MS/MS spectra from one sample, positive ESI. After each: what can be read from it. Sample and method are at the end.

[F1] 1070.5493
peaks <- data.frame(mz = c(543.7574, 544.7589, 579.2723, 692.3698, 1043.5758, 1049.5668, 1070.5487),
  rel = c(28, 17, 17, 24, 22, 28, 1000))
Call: Best ion formula, uncertain: C57H77N9NaO8S+. This ion alone may not settle the call. Retention time: 505 s.

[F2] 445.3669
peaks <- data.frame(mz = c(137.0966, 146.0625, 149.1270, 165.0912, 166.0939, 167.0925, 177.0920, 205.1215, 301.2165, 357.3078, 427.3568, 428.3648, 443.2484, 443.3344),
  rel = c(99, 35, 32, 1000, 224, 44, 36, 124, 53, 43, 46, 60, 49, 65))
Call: C29H49O3+; most likely C29H48O3 as [M+H]+. No structure assigned. Retention time: 491 s.
Chance of each structure for C29H48O3 [M+H]+: Cc1c(C)c2c(c(C)c1O)CCC(C)(CCCC(C)CCCC(C)CCCC(C)C=O)O2 (in silico) (9%); Cc1c(C)c2c(c(C)c1O)CCC(C)(CCCC(C)CCCC(C)CCCC1(C)CO1)O2 (in silico) (4%); Cc1c(C)c2c(c(C)c1O)CC(=O)C(C)(CCCC(C)CCCC(C)CCCC(C)C)O2 (3%); not listed (84%)
Fragment ions: 427.3568: C29H47O2+ (H2O lost); 301.2165: C20H29O2+ (C9H20O lost); 205.1215: C13H17O2+; 165.0912: C10H13O2+; 137.0966: C9H13O+

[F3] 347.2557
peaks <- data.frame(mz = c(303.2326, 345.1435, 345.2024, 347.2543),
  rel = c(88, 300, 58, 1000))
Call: The ion is C20H36NaO3+. This ion alone may not settle the call. Retention time: 534 s.

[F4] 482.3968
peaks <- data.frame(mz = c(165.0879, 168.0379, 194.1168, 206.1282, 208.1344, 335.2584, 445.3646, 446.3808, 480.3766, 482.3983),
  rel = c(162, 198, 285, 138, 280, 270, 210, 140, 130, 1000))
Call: Best ion formula, uncertain: C32H52NO2+. A better scan would help confirm this. Retention time: 542 s.

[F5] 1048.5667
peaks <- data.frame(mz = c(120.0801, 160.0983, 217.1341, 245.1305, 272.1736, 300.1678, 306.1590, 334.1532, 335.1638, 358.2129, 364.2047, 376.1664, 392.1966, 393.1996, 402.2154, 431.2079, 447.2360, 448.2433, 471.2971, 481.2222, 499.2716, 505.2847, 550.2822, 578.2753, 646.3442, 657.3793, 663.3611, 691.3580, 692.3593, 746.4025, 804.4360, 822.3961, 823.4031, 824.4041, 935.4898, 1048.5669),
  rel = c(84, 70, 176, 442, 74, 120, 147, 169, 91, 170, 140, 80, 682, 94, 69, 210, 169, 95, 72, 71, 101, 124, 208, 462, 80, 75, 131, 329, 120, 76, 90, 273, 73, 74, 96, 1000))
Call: Tentatively CCC(C)C1NC(=O)C(Cc2c[nH]c3ccccc23)NC(=O)C(Cc2ccccc2)NC(=O)C(Cc2ccccc2)NC(=O)C2CCCN2C(=O)C(CC(C)C)NC(=O)C(CC(C)C)NC(=O)C(CCSC)NC1=O or a related isomer (C57H77N9O8S, [M+H]+). Retention time: 504 s.
Chance of each structure for C57H77N9O8S [M+H]+: CCC(C)C1NC(=O)C(Cc2c[nH]c3ccccc23)NC(=O)C(Cc2ccccc2)NC(=O)C(Cc2ccccc2)NC(=O)C2CCCN2C(=O)C(CC(C)C)NC(=O)C(CC(C)C)NC(=O)C(CCSC)NC1=O (18%); CCC(C)C1NC(=O)C(Cc2c[nH]c3ccccc23)NC(=O)C(Cc2ccccc2)NC(=O)C(Cc2ccccc2)NC(=O)C2CCCN2C(=O)C(C(C)CC)NC(=O)C(C(C)CC)NC(=O)C(CCSC)NC1=O (in silico) (8%); not listed (74%)
Fragment ions: 1048.5669: C57H78N9O8S+ (precursor); 217.1341: C13H17N2O+; 120.0801: C8H10N+

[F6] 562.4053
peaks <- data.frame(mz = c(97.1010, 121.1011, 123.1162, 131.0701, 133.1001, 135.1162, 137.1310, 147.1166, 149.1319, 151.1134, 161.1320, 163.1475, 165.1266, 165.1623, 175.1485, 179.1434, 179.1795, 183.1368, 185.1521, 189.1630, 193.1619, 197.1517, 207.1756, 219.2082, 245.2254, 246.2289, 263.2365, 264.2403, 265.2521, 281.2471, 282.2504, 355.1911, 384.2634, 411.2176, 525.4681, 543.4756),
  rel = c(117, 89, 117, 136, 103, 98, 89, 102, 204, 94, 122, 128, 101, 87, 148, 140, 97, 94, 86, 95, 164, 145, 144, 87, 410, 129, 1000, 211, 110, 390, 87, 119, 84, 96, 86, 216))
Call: Small ions: 163.1475 C12H19+, 161.1320 C12H17+, 149.1319 C11H17+, 147.1166 C11H15+, 135.1162 C10H15+, 123.1162 C9H15+, 121.1011 C9H13+, 97.1010 C7H13+. Ranked ion formulas (unconfirmed): C28H56N3O8+, score 0.15. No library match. Retention time: 567 s.

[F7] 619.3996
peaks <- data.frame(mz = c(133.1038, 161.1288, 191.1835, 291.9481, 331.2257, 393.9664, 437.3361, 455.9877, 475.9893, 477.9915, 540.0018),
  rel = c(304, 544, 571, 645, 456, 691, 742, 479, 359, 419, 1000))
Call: Best ion formula, uncertain: C39H55O6+. Some main peaks are unassigned, so the spectrum may be mixed. Retention time: 522 s.

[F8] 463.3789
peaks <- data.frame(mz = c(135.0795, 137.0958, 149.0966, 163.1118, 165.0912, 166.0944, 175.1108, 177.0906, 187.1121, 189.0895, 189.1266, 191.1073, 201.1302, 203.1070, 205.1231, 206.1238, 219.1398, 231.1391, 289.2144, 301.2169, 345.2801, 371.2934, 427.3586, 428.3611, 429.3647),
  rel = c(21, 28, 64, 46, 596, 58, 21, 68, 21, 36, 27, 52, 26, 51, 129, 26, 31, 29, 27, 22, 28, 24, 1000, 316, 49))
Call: Tentatively Cc1c(C)c2c(c(C)c1O)CCC(C)(CCCC(C)CCCC(C)(O)CCCC(C)(C)O)O2 or a related isomer (C29H50O4, [M+H]+). Retention time: 583 s.
Chance of each structure for C29H50O4 [M+H]+: Cc1c(C)c2c(c(C)c1O)CCC(C)(CCCC(C)CCCC(C)(O)CCCC(C)(C)O)O2 (37%); CC1=C(C)C(=O)C(CCC(C)(O)CCCC(C)CCCC(C)CCCC(C)(C)O)=C(C)C1=O (10%); Cc1c(C)c2c(c(C)c1O)CCC(C)(CCCC(C)CC(O)CC(C)CCCC(C)(C)O)O2 (9%); Cc1c(C)c2c(c(C)c1O)CC(O)C(C)(CCCC(C)CCCC(C)CCCC(C)CO)O2 (in silico) (4%); not listed (40%)
Fragment ions: 427.3586: C29H47O2+ (2 H2O lost); 205.1231: C13H17O2+; 203.1070: C13H15O2+; 191.1073: C12H15O2+; 177.0906: C11H13O2+; 165.0912: C10H13O2+; 163.1118: C11H15O+; 149.0966: C10H13O+

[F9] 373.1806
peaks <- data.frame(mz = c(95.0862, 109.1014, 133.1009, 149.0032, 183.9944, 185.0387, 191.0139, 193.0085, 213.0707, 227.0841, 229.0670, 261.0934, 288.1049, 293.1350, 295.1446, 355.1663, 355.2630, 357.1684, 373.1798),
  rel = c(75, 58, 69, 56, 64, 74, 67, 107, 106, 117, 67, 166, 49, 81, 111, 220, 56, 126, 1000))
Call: Small ions: 133.1009 C10H13+, 109.1014 C8H13+, 95.0862 C7H11+. No formula scored well. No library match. Retention time: 503 s.

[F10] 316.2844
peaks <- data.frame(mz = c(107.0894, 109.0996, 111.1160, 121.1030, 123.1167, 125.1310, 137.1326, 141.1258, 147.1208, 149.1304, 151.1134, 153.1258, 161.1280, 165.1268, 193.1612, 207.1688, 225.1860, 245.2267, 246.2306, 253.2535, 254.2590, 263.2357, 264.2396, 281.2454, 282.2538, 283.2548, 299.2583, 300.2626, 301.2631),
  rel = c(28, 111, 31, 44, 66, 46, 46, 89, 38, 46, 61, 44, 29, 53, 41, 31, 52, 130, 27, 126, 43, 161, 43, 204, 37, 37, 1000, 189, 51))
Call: Best ion formula, uncertain: C18H38NO3+. This ion alone may not settle the call. Retention time: 505 s.
Fragment ions: 299.2583: C18H35O3+ (NH3 lost); 263.2357: C18H31O+ (2 H2O + NH3 lost); 253.2535: C17H33O+ (CH5NO2 lost); 245.2267: C18H29+ (H9NO3 lost); 165.1268: C11H17O+ (C7H21NO2 lost); 137.1326: C10H17+ (C8H21NO3 lost); 123.1167: C9H15+ (C9H23NO3 lost)

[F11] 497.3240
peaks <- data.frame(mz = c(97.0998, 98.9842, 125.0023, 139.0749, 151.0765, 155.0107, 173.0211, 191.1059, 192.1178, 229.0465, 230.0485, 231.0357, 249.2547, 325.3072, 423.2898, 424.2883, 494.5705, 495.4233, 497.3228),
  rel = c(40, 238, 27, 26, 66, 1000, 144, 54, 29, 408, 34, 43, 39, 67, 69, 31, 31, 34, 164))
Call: Probably LPG O-18:1, C24H49O8P, as [M+H]+. Retention time: 513 s.
Fragment ions: 497.3228: C24H50O8P+ (precursor); 423.2898: C21H44O6P+ (C3H6O2 lost); 229.0465: C6H14O7P+; 191.1059: C12H15O2+; 173.0211: C3H10O6P+; 155.0107: C3H8O5P+; 98.9842: H4O4P+

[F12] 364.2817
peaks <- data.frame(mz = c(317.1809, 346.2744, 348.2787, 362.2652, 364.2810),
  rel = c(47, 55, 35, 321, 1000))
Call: Best ion formula, uncertain: C20H39NNaO3+. This ion alone may not settle the call. Retention time: 532 s.

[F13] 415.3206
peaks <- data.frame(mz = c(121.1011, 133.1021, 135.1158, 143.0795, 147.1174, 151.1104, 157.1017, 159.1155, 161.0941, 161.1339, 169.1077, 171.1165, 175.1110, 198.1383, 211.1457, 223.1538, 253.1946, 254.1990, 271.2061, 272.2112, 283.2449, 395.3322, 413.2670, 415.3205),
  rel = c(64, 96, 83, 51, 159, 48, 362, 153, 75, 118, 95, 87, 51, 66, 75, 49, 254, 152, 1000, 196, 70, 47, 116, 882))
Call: [M+H]+ of C27H42O3; probably diosgenin, CC1CCC2(OC1)OC1CC3C4CC=C5CC(O)CCC5(C)C4CCC3(C)C1C2C or a near isomer. A better scan would help confirm this. Retention time: 597 s.
Chance of each structure for C27H42O3 [M+H]+: diosgenin, CC1CCC2(OC1)OC1CC3C4CC=C5CC(O)CCC5(C)C4CCC3(C)C1C2C (32%); CC1CCC2(OC1)OC1CC3C4CC(O)C5CC=CCC5(C)C4CCC3(C)C1C2C (7%); Pseudodiosgenin, CC1=C(CCC(C)CO)OC2CC3C4CC=C5CC(O)CCC5(C)C4CCC3(C)C12 (6%); CC1CCC2(OC1)OC1CC3C4CC=C5CC(O)CCC5(C)C4CCC3C1(C)C2C (6%); not listed (49%)
Fragment ions: 415.3205: C27H43O3+ (precursor); 271.2061: C19H27O+ (C8H16O2 lost); 253.1946: C19H25+ (C8H18O3 lost); 175.1110: C12H15O+; 171.1165: C13H15+; 157.1017: C12H13+; 147.1174: C11H15+; 133.1021: C10H13+; 121.1011: C9H13+

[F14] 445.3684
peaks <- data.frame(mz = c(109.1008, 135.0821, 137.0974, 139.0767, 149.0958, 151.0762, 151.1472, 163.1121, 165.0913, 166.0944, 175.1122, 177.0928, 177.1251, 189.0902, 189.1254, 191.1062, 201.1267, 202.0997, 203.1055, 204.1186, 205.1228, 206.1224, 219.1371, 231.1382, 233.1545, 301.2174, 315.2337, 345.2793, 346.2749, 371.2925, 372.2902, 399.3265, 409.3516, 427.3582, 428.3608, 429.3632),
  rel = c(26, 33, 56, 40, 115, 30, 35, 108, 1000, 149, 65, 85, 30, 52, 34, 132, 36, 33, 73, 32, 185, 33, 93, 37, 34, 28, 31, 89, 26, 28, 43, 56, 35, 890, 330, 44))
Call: C29H49O3+; most likely C29H48O3 as [M+H]+. No structure assigned. Retention time: 582 s.
Chance of each structure for C29H48O3 [M+H]+: Cc1c(C)c2c(c(C)c1O)CC(=O)C(C)(CCCC(C)CCCC(C)CCCC(C)C)O2 (4%); Cc1c(C)c2c(c(C)c1O)CCC(C)(CCCC(C)CCCC(C)CCCC(C)C=O)O2 (in silico) (3%); Cc1c(C)c2c(c(C)c1O)CCC(C)(CCCC(C)CCCC(C)CCCC1(C)CO1)O2 (in silico) (3%); not listed (90%)
Fragment ions: 427.3582: C29H47O2+ (H2O lost); 399.3265: C27H43O2+ (C2H6O lost); 345.2793: C23H37O2+ (C6H12O lost); 219.1371: C14H19O2+; 205.1228: C13H17O2+; 191.1062: C12H15O2+; 189.0902: C12H13O2+; 175.1122: C12H15O+; 165.0913: C10H13O2+; 163.1121: C11H15O+; 149.0958: C10H13O+

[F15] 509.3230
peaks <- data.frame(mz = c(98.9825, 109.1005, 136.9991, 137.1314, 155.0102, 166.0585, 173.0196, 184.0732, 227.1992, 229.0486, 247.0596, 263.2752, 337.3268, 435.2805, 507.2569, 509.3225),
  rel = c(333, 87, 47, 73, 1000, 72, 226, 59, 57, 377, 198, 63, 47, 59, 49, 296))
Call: A weak lead: LPG O-19:2, C25H49O8P, [M+H]+. Retention time: 499 s.

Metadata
Sample origin: Homo sapiens
Acquired on: maXis
Study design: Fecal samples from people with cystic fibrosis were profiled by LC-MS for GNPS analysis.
Material: feces
Clinical group: cystic fibrosis
Study: CF Fecal study
Repository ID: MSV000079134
